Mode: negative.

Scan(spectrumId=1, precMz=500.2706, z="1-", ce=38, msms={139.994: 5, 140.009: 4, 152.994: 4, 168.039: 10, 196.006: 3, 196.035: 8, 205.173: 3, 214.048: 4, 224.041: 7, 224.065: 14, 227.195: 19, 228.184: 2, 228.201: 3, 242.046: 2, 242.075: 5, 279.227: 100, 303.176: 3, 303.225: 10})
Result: A weak lead: LPE 18:1, C23H46NO7P, [M+Na-2H]-. This ion alone may not settle the call. Retention time: 8.6 min.
Annotated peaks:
m/z 279.227 C16H32NaO2-
m/z 224.065 C5H16NNaO5P-

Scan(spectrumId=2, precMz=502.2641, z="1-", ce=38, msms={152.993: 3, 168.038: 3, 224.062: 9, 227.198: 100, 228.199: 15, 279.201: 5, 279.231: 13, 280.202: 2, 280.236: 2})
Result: Composition C22H46ClNO7P-; not identified further. Some main peaks are unassigned, so the spectrum may be mixed. Retention time: 8.3 min.

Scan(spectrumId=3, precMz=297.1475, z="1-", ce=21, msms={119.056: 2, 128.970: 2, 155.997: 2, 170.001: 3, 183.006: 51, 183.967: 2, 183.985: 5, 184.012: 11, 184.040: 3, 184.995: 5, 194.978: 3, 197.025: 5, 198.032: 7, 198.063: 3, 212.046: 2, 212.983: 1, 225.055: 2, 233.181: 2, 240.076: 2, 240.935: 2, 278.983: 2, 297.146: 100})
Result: Composition C19H21O3-; not identified further. A better scan would help confirm this. Retention time: 8.1 min.

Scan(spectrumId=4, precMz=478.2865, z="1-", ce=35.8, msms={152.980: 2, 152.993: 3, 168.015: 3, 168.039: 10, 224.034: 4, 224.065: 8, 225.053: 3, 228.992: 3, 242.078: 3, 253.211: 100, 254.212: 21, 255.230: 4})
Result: Likely formula C23H46NO7P ([M-H]-, ion C23H45NO7P-). Retention time: 8.2 min.

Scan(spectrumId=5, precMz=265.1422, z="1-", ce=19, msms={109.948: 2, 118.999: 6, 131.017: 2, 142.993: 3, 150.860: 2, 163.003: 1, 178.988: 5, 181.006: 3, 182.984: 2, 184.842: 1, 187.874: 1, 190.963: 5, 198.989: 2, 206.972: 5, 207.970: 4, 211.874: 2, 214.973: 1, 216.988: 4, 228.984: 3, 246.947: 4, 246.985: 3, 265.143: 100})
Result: Tentative composition C15H21O4-. Retention time: 8.1 min.

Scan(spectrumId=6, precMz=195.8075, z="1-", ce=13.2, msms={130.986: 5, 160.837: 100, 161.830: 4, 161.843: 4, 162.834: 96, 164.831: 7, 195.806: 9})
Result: Likely inorganic or metal-containing ion. Retention time: 8.4 min.

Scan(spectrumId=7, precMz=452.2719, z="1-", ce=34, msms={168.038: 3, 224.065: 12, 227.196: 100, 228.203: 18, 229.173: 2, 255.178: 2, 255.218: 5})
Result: Composition C21H43NO7P-; not identified further. Some main peaks are unassigned, so the spectrum may be mixed. Retention time: 8.3 min.

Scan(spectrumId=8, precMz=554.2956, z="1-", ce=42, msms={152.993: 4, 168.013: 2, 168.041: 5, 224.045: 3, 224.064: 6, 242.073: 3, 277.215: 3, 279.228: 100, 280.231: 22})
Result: Tentative composition C26H50ClNO7P-. A better scan would help confirm this. Some main peaks are unassigned, so the spectrum may be mixed. Retention time: 8.3 min.

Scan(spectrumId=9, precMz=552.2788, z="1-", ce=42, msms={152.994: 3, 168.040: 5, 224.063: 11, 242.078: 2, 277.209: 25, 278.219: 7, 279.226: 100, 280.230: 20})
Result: Tentative composition C24H49ClNNaO7P-. This ion alone may not settle the call. Retention time: 8.3 min.

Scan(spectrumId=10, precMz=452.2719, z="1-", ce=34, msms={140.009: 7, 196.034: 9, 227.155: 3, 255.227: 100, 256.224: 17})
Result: Composition C21H43NO7P-; not identified further. A better scan would help confirm this. Retention time: 8.7 min.

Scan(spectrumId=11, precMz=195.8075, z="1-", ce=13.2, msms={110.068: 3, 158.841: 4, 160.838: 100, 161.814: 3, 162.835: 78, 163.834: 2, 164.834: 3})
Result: Likely inorganic or metal-containing ion. Retention time: 8.2 min.

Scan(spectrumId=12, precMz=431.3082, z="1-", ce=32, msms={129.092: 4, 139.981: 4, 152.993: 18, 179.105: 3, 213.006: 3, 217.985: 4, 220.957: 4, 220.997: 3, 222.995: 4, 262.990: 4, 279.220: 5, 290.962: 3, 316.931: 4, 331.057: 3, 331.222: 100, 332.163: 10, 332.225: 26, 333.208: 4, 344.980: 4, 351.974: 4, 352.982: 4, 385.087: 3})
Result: Formula candidates: C22H43N2O6- (score 0.13, explains 33%). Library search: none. Retention time: 8.5 min.

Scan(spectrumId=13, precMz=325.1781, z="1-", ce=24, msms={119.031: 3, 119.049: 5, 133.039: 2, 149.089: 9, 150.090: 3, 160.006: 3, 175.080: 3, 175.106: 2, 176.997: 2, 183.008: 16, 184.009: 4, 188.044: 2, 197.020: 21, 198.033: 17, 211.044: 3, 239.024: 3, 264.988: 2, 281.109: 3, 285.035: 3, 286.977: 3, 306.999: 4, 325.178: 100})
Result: Tentative composition C21H25O3-. A better scan would help confirm this. Retention time: 8.5 min.

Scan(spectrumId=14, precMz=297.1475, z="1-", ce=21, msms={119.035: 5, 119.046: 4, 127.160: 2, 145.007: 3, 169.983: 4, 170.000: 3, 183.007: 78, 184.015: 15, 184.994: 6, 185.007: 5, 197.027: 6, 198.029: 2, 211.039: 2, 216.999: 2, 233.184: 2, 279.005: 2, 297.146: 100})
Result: Composition C19H21O3-; not identified further. A better scan would help confirm this. Retention time: 8.3 min.

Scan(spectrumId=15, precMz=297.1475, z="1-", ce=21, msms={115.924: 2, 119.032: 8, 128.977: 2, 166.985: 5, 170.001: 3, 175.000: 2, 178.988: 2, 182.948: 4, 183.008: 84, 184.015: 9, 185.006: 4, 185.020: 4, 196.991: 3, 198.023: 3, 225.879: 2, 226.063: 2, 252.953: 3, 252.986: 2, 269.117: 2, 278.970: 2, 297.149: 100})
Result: Tentative composition C19H21O3-. A better scan would help confirm this. Retention time: 8.5 min.

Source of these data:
Species: Homo sapiens
Instrument: Agilent 6550 QTOF
Study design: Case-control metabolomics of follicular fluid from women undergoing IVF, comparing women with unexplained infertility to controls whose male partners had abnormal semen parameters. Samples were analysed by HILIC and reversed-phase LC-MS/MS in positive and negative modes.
Method: RPLC negative mode
Clinical group: unexplained infertility
Material: follicular fluid
Run details: fertility status: UI; sample source: Follicular fluid
Data set: Dysregulated Follicular Fluid Metabolism in Women with Unexplained Infertility
Accession: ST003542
